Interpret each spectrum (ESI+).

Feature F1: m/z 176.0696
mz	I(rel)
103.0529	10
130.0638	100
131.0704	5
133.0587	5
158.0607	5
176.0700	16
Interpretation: [M+H]+ of C10H9NO2, probably Indole-3-acetic acid, O=C(O)Cc1c[nH]c2ccccc12. Likely class: Indoles and derivatives. Eluted at 2.7 min.
Peaks: 176.0700 = C10H10NO2+ (precursor) | 130.0638 = C9H8N+ indolylmethyl (quinolinium) | 103.0529 = C8H7+ (loss of C2H3NO2)
Ranked candidates for C10H9NO2 [M+H]+: Indole-3-acetic acid, O=C(O)Cc1c[nH]c2ccccc12: 0.71 | not listed: 0.29

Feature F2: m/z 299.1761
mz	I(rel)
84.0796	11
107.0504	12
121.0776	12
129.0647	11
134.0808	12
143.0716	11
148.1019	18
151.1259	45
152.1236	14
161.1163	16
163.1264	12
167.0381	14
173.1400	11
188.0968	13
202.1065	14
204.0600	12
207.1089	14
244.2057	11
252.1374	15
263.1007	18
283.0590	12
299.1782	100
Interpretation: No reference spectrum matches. Formula: undetermined. By mass alone: 134.0808 C5H12NO3+, 129.0647 C5H9N2O2+, 84.0796 C5H10N+. Possible markers: 84.0796 (lysine or pipecolate immonium). Eluted at 2.7 min.

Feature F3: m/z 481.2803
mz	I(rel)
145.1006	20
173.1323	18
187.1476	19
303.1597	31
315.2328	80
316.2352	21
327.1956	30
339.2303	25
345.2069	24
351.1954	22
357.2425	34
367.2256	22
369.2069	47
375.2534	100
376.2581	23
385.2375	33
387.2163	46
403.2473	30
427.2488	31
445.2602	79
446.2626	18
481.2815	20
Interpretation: Ion formula probably C26H41O8+. This scan alone may not settle the call. Eluted at 2.9 min.

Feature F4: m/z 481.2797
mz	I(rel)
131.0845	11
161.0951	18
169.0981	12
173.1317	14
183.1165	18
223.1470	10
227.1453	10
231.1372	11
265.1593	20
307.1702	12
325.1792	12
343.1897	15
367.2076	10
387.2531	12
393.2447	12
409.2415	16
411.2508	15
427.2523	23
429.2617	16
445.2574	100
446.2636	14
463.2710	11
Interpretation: C26H41O8+; most likely C26H40O8 as [M+H]+. No structure assigned. This scan alone may not settle the call. Eluted at 2.9 min.
Peaks: 445.2574 = C26H37O6+ (loss of 2 H2O) | 393.2447 = C19H37O8+ (loss of C7H4) | 387.2531 = C24H35O4+ (loss of C2H6O4) | 367.2076 = C20H31O6+ (loss of C6H10O2) | 231.1372 = C15H19O2+ | 223.1470 = C17H19+ | 183.1165 = C14H15+ | 173.1317 = C13H17+ | 161.0951 = C11H13O+ | 131.0845 = C10H11+

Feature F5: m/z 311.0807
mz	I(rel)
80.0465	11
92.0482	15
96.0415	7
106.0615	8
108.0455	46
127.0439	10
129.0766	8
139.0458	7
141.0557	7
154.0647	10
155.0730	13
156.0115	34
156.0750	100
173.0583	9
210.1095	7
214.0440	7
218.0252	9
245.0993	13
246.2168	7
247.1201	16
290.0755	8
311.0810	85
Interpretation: Tentatively Sulfadimethoxine, COc1cc(NS(=O)(=O)c2ccc(N)cc2)nc(OC)n1 (C12H14N4O4S, [M+H]+). Likely class: Benzene and substituted derivatives. Eluted at 2.9 min.
Peaks: 311.0810 = C12H15N4O4S+ (precursor) | 218.0252 = C11H8NO2S+ (loss of CH7N3O2) | 156.0750 = C6H10N3O2+ (loss of C6H5NO2S) | 155.0730 = C11H9N+• | 154.0647 = C11H8N+ (loss of CH7N3O4S) | 129.0766 = C4H9N4O+ (loss of C8H6O3S) | 92.0482 = C6H6N+
Ranked candidates for C12H14N4O4S [M+H]+: Sulfadimethoxine, COc1cc(NS(=O)(=O)c2ccc(N)cc2)nc(OC)n1: 0.56 | Sulfadoxine, COc1ncnc(NS(=O)(=O)c2ccc(N)cc2)c1OC: 0.07 | sulphamoprine, COc1cc(OC)nc(NS(=O)(=O)c2ccc(N)cc2)n1: 0.07 | not listed: 0.30

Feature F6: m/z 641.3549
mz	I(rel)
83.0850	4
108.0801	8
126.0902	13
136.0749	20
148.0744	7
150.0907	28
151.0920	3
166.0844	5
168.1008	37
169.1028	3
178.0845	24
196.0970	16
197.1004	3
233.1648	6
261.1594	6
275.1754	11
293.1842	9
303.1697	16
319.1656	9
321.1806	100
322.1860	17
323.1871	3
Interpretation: Ion formula probably C34H49N4O8+. Another ion of the same compound would help confirm this. Eluted at 2.8 min.
Peaks: 321.1806 = C17H25N2O4+ | 303.1697 = C17H23N2O3+ | 293.1842 = C16H25N2O3+ | 275.1754 = C16H23N2O2+ | 261.1594 = C15H21N2O2+ | 233.1648 = C14H21N2O+ | 196.0970 = C13H12N2+• | 178.0845 = C10H12NO2+ | 168.1008 = C9H14NO2+ | 166.0844 = C9H12NO2+ | 150.0907 = C9H12NO+ | 148.0744 = C9H10NO+ | 136.0749 = C8H10NO+ | 126.0902 = C7H12NO+ | 108.0801 = C7H10N+

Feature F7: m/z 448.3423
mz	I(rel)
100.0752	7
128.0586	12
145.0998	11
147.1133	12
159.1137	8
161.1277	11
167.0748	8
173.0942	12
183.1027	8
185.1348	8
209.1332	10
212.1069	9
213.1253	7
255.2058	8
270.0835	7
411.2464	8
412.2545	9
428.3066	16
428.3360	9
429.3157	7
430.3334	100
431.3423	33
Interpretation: Ion formula probably C27H46NO4+. Eluted at 2.9 min.

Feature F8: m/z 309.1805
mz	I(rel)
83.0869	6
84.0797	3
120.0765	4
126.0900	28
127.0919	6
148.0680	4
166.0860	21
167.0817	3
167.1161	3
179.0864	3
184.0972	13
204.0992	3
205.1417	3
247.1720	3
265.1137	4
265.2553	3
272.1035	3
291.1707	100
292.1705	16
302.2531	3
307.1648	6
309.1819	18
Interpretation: Ion formula probably C16H25N2O4+. This scan alone may not settle the call. Eluted at 2.7 min.

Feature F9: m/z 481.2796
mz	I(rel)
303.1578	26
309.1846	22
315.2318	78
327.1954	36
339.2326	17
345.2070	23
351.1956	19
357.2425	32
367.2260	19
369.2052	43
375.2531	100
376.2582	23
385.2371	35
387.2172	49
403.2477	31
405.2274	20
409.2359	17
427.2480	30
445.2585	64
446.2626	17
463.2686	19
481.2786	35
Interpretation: C26H41O8+; most likely C26H40O8 as [M+H]+. No structure assigned. Eluted at 2.9 min.
Peaks: 481.2786 = C26H41O8+ (precursor) | 463.2686 = C26H39O7+ (loss of H2O) | 445.2585 = C26H37O6+ (loss of 2 H2O) | 427.2480 = C26H35O5+ (loss of 3 H2O) | 409.2359 = C26H33O4+ (loss of H8O4) | 403.2477 = C24H35O5+ (loss of C2H6O3) | 385.2371 = C24H33O4+ (loss of C2H8O4) | 369.2052 = C23H29O4+ (loss of C3H12O4) | 367.2260 = C24H31O3+ (loss of C2H10O5) | 357.2425 = C23H33O3+ (loss of C3H8O5) | 315.2318 = C21H31O2+ (loss of C5H10O6) | 303.1578 = C18H23O4+ (loss of C8H18O4)

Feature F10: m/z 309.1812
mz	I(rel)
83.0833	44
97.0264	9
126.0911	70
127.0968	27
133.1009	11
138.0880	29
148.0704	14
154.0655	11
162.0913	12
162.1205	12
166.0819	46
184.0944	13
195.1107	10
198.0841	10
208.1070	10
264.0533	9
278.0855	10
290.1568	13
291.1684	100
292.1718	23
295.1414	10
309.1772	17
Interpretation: Ion formula probably C16H25N2O4+. Much of the strong signal is not assigned to this ion. Eluted at 2.7 min.

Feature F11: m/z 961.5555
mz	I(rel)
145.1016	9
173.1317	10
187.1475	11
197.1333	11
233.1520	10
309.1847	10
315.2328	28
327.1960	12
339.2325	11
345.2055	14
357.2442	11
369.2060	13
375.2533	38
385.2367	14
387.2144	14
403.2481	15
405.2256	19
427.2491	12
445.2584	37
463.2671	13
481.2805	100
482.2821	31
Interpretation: Ion formula probably C52H81O16+. Eluted at 2.9 min.

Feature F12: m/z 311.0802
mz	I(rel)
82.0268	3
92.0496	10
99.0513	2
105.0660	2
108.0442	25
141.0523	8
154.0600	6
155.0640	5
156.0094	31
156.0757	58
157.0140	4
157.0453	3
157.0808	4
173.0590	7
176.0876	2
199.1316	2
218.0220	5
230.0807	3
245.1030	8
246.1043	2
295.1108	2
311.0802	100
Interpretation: [M+H]+ of C12H14N4O4S, probably Sulfadimethoxine, COc1cc(NS(=O)(=O)c2ccc(N)cc2)nc(OC)n1. Likely class: Benzene and substituted derivatives. Eluted at 2.9 min.
Peaks: 311.0802 = C12H15N4O4S+ (precursor) | 245.1030 = C12H13N4O2+ (loss of H2O2S) | 218.0220 = C6H8N3O4S+ (*S(=O)(=O)Nc1cc(OC)nc(OC)n1) | 156.0757 = C6H10N3O2+ (*Nc1cc(OC)nc(OC)n1) | 154.0600 = C6H8N3O2+ (*Nc1cc(OC)nc(OC)n1) | 141.0523 = C5H7N3O2+• | 108.0442 = C6H6NO+ | 92.0496 = C6H6N+ (*c1ccc(N)cc1)
Ranked candidates for C12H14N4O4S [M+H]+: Sulfadimethoxine, COc1cc(NS(=O)(=O)c2ccc(N)cc2)nc(OC)n1: 0.76 | sulphamoprine, COc1cc(OC)nc(NS(=O)(=O)c2ccc(N)cc2)n1: 0.09 | Sulfadoxine, COc1ncnc(NS(=O)(=O)c2ccc(N)cc2)c1OC: 0.05 | not listed: 0.10

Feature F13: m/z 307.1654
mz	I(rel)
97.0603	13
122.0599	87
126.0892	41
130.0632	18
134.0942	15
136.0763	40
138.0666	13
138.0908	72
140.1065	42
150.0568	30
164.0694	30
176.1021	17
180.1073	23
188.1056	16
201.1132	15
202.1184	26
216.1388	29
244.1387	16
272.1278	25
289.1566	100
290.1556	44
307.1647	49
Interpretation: Ion formula probably C16H23N2O4+. This scan alone may not settle the call. Eluted at 2.8 min.
Peaks: 307.1647 = C16H23N2O4+ (precursor) | 272.1278 = C16H18NO3+ (loss of H2O + NH3) | 201.1132 = C13H15NO+• | 188.1056 = C12H14NO+ (loss of C4H9NO3) | 164.0694 = C9H10NO2+ (loss of C7H13NO2) | 140.1065 = C8H14NO+ (loss of C8H9NO3) | 138.0908 = C8H12NO+ (loss of C8H11NO3) | 138.0666 = C8H10O2+• | 122.0599 = C7H8NO+ (loss of C9H15NO3)

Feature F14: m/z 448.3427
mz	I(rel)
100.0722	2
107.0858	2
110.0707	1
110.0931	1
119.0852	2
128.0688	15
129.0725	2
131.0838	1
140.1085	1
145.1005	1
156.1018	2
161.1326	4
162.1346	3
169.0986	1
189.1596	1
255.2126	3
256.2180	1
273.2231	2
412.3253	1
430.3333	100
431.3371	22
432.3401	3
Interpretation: Ion formula C27H46NO4+; adduct and structure open. This scan alone may not settle the call. Eluted at 2.9 min.

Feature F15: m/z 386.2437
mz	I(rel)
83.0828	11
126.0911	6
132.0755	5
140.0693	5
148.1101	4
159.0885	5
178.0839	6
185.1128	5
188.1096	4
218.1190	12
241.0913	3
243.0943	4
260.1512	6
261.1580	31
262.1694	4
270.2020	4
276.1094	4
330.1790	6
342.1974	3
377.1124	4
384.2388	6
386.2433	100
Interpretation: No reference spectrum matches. Formula: undetermined. Neutral losses: C4H8 to 330.1790. By mass alone: 126.0911 C7H12NO+. Eluted at 2.7 min.

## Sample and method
Organism: Homo sapiens
MS platform: maXis
This injection: extract: methanol-water (1:1); clinical group: healthy; material: feces; method: reverse phase C18, ESI positive, maXis II
Title: twin study
